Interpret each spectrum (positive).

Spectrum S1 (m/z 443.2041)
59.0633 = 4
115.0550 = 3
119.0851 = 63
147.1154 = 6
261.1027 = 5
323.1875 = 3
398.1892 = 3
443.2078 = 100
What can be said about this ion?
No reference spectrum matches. Formula: undetermined. Fragments with one fitting formula: 119.0851 C9H11+, 115.0550 C9H7+. Observed at 45 s.

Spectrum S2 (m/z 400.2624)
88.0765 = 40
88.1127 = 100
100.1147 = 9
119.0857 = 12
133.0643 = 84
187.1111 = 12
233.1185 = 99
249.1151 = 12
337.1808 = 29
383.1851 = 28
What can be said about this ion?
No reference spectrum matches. Formula: undetermined. Fragments with one fitting formula: 119.0857 C9H11+, 88.1127 C5H14N+, 88.0765 C4H10NO+. Observed at 64 s.

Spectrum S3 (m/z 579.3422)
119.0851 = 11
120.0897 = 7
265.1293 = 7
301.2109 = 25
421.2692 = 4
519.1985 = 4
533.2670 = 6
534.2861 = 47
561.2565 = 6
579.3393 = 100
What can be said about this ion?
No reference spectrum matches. Formula: undetermined. Losses from the precursor: C2H7N to 534.2861. Fragments with one fitting formula: 119.0851 C9H11+. Observed at 127 s.

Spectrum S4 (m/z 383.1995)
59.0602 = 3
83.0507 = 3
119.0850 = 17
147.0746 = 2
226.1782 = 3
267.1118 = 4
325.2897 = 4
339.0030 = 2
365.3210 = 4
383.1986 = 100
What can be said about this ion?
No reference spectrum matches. Formula: undetermined. Fragments with one fitting formula: 119.0850 C9H11+, 59.0602 C2H7N2+. Observed at 137 s.

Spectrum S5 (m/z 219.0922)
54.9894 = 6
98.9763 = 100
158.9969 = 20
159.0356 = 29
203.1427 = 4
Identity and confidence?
Reads as metal adduct ion. Observed at 164 s.

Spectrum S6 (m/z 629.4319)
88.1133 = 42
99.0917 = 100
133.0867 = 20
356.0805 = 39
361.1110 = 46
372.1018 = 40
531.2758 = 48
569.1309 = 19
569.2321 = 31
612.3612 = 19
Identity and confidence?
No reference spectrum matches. Formula: undetermined. Fragments with one fitting formula: 133.0867 C6H13O3+, 99.0917 C5H11N2+. Observed at 166 s.

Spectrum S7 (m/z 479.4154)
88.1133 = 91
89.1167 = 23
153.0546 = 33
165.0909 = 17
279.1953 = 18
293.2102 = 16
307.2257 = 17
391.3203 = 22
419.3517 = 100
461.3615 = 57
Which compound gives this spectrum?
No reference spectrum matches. Formula: undetermined. Observed at 243 s.

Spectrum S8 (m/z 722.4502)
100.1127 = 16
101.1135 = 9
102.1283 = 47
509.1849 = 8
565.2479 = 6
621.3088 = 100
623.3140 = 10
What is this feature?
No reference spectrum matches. Formula: undetermined. Fragments with one fitting formula: 102.1283 C6H16N+, 100.1127 C6H14N+. Observed at 281 s.

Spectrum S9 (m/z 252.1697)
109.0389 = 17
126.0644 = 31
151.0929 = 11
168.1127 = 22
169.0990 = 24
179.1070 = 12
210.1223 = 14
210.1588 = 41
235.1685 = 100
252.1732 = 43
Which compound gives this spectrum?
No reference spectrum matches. Formula: undetermined. Losses from the precursor: C2H2O to 210.1588, C3H6 to 210.1223. Fragments with one fitting formula: 168.1127 C8H14N3O+, 109.0389 C5H5N2O+. Observed at 303 s.

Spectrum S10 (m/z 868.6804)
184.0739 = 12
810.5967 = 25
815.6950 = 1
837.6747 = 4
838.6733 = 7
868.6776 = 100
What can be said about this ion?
Tentatively the lipid PC 40:0 (C48H96NO8P, [M+Na]+). Observed at 496 s.
Annotated peaks: 810.5967 = C44H86NNaO8P+ (loss of C4H10); 868.6776 = C48H96NNaO8P+ (precursor)

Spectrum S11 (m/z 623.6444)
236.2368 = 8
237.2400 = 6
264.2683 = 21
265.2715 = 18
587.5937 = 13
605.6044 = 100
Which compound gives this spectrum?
Tentative composition C40H83N2O2+. Another ion of the same compound would help confirm this. Some main peaks are unassigned, so the spectrum may be mixed. Observed at 505 s.

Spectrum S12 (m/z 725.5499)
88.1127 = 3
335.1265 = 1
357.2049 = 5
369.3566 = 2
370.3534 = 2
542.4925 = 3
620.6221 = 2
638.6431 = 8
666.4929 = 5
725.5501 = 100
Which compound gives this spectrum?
Tentative composition C47H74NaO4+. Another ion of the same compound would help confirm this. Observed at 524 s.

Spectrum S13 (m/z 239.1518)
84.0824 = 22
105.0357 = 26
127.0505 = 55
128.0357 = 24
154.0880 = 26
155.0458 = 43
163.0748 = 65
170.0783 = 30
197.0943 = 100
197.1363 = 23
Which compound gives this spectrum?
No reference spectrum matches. Formula: undetermined. Fragments with one fitting formula: 127.0505 C5H7N2O2+. Observed at 541 s.

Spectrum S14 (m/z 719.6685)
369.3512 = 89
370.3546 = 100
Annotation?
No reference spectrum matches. Candidate ion formulas, none certain: C45H87N2O4+ (score 0.12, explains 90%). Observed at 645 s.

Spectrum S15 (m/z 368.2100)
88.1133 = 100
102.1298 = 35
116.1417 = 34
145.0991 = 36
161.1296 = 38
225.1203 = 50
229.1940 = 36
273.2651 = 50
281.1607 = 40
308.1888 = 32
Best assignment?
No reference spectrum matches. Formula: undetermined. Losses from the precursor: C2H4O2 to 308.1888. Observed at 650 s.

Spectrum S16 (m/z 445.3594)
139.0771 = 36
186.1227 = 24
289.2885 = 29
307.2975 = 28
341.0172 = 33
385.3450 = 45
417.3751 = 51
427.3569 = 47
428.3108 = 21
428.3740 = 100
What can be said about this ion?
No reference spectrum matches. Formula: undetermined. Observed at 713 s.

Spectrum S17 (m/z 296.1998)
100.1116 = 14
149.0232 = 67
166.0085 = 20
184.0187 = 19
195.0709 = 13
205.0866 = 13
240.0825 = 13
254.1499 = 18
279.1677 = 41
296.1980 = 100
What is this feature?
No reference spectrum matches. Formula: undetermined. Fragments with one fitting formula: 100.1116 C6H14N+. Observed at 851 s.

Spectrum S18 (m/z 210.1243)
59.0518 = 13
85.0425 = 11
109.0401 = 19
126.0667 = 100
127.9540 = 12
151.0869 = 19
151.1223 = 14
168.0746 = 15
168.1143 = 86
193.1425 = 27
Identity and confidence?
Tentative composition C10H16N3O2+. Observed at 1027 s.

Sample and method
Organism or sample type: Homo sapiens
Clinical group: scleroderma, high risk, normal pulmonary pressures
Material: plasma
Method: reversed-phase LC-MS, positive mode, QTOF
Treatment: rest
Title: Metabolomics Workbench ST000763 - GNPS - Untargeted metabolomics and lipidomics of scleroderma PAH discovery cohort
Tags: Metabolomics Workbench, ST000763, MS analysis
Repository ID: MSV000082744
